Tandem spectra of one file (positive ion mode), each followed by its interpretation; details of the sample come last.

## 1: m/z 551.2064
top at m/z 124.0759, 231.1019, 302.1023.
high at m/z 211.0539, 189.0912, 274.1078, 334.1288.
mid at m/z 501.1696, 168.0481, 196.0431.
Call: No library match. Formula candidates: C26H35N2O9S+ (96% of fragment height). Under C26H35N2O9S+: main product ions: 501.1696 C25H29N2O7S+, 334.1288 C17H20NO6+, 302.1023 C16H16NO5+, 274.1078 C15H16NO4+, 231.1019 C14H15O3+, 196.0431 C9H10NO2S+, 189.0912 C12H13O2+, 168.0481 C8H10NOS+, 124.0759 C7H10NO+. Retention time: 6.9 min.

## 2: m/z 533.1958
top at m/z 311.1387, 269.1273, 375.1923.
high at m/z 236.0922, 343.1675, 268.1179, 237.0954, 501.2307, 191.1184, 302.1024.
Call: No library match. Formula: undetermined. Retention time: 7.0 min.

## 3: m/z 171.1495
top at m/z 171.1494 [precursor], 89.0711 [C3H9N2O+ loss of C6H10].
mid at m/z 83.0857 [C6H11+ loss of C3H8N2O].
low at m/z 139.0027.
Call: Likely formula C9H18N2O ([M+H]+, ion C9H19N2O+). Confidence 0.88. Retention time: 7.0 min.
Candidates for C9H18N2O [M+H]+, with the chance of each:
  14% 3-Cyclohexyl-1,1-dimethylurea, CN(C)C(=O)NC1CCCCC1
  5% 1-Cyclohexyl-3-ethylurea, CCNC(=O)NC1CCCCC1
  81% not listed

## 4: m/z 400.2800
top at m/z 170.1178 [C9H16NO2+].
high at m/z 257.1861 [C13H25N2O3+ loss of C7H13NO2].
mid at m/z 88.0395 [C3H6NO2+], 365.1598, 107.0492 [C7H7O+], 351.1442, 305.1386, 333.1337, 383.1708, 275.1961 [C13H27N2O4+ loss of C7H11NO].
Call: Likely formula C20H37N3O5 ([M+H]+, ion C20H38N3O5+). This scan alone may not settle the call. Confidence 0.81. Retention time: 7.0 min.
Candidates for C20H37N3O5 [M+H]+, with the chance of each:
  13% O=C(NC1CCCCC1)OCCN(CCO)CCOC(=O)NC1CCCCC1 (in silico)
  87% not listed

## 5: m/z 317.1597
top at m/z 129.0184 [C5H5O4+ loss of C10H20O3], 185.0812 [C9H13O4+ loss of C6H12O3].
high at m/z 143.0341 [C6H7O4+ loss of C9H18O3], 171.0290 [C7H7O5+ loss of C8H18O2], 257.1289, 285.1235, 108.0526, 139.0027, 157.0134 [C6H5O5+ loss of C9H20O2], 107.0493 [C7H7O+].
Call: Likely formula C15H24O7 ([M+H]+, ion C15H25O7+). Confidence 0.82. Retention time: 7.0 min.

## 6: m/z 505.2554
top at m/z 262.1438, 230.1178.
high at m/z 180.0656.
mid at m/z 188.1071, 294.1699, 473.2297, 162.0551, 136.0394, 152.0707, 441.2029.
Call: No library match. Formula candidates: C26H37N2O8+ (98% of fragment height). Mass differences fit CH4O to 473.2297. Low-mass fragments fit 152.0707 C8H10NO2+. Retention time: 7.1 min.

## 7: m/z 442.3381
top at m/z 117.0911 [C6H13O2+].
high at m/z 175.1331 [C9H19O3+].
mid at m/z 233.1750 [C12H25O4+], 115.0755 [C6H11O2+], 117.0547 [C5H9O3+], 425.3115 [C21H45O8+ loss of NH3], 183.1019 [C10H15O3+], 123.0806 [C8H11O+], 99.0805 [C6H11O+].
low at m/z 107.0492 [C7H7O+].
Call: Likely PPG (7), CC(O)COC(C)COC(C)COC(C)COC(C)COC(C)COC(C)CO (C21H44O8, [M+NH4]+). Confidence 0.73. Retention time: 7.1 min.
Candidates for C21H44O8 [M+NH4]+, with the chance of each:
  73% PPG (7), CC(O)COC(C)COC(C)COC(C)COC(C)COC(C)COC(C)CO
  4% CC(O)COCC(C)OCC(C)OCC(C)OCC(C)OCC(C)OCC(C)O
  23% not listed

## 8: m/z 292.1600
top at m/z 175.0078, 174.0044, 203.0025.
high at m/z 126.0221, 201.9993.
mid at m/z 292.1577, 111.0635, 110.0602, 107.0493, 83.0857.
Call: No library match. Formula: undetermined. Low-mass fragments fit 83.0857 C6H11+. Retention time: 7.1 min.

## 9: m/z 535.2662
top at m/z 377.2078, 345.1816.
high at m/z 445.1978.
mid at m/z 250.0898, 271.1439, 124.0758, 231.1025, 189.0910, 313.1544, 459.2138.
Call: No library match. Formula: undetermined. Low-mass fragments fit 124.0758 C7H10NO+. Retention time: 7.1 min.

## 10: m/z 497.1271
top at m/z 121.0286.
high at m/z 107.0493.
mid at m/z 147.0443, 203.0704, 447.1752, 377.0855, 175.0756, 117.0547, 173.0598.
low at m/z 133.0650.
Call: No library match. Formula candidates: C20H26NaO13+ (88% of fragment height); C15H30O16P+ (85% of fragment height); C26H25O8S+ (88% of fragment height). Low-mass fragments fit 117.0547 C5H9O3+, 107.0493 C7H7O+. Retention time: 7.1 min.

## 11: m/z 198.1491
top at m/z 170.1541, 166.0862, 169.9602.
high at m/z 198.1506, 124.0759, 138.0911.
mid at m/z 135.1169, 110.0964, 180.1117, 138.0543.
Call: Ion formula C11H20NO2+; adduct and structure open. Possibly formed in the source. Retention time: 7.1 min.

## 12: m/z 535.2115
top at m/z 250.0898 [C13H16NO2S+].
high at m/z 231.1016 [C14H15O3+], 213.0697, 189.0911 [C12H13O2+].
mid at m/z 445.1974 [C23H29N2O7+ loss of C3H6OS], 535.2085 [precursor], 377.2069 [C20H29N2O5+ loss of C6H6O3S], 503.1830, 518.1844 [C26H32NO8S+ loss of NH3], 263.1278 [C15H19O4+].
Call: Tentative composition C26H35N2O8S+. Confidence 0.69. Retention time: 7.1 min.

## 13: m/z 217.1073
top at m/z 129.0182 [C5H5O4+ loss of C5H12O].
high at m/z 143.0339 [C6H7O4+ loss of C4H10O].
mid at m/z 101.0233 [C4H5O3+ loss of C6H12O2], 119.0339 [C4H7O4+ loss of C6H10O], 185.0808 [C9H13O4+ loss of CH4O].
low at m/z 111.0077 [C5H3O3+ loss of C5H14O2].
Call: Tentative composition C10H17O5+. Confidence 0.84. Retention time: 7.1 min.

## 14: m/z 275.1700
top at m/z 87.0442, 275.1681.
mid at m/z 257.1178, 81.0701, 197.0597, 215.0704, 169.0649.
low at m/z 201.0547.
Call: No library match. Formula: undetermined. Retention time: 7.2 min.

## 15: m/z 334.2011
top at m/z 334.2025 [precursor], 243.1395, 253.1071.
high at m/z 225.1107, 179.0706 [C10H11O3+ loss of C9H17NO], 289.1435 [C17H21O4+ loss of C2H7N], 107.0493 [C7H7O+].
mid at m/z 256.0963, 196.0427, 133.0647 [C9H9O+].
Call: Ion formula C19H28NO4+; adduct and structure open. This scan alone may not settle the call. Confidence 0.97. Retention time: 7.2 min.

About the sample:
Source given for the study: environmental samples
Mass spectrometer: Q Exactive
Preparation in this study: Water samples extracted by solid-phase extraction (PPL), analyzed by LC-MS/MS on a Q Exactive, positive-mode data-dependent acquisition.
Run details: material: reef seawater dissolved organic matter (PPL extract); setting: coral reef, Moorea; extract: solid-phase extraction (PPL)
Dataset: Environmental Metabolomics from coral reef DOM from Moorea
